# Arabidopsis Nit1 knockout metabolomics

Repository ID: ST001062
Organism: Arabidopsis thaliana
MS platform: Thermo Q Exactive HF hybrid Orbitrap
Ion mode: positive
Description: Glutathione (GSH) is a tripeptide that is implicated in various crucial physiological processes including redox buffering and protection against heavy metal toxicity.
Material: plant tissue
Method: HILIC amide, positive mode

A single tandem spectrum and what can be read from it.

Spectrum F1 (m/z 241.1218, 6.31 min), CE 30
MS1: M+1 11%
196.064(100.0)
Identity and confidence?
Best ion formula, uncertain: C8H21N2O4S+. (p = 0.72).
Peaks: 196.064 C6H14NO4S+ (C2H7N lost)
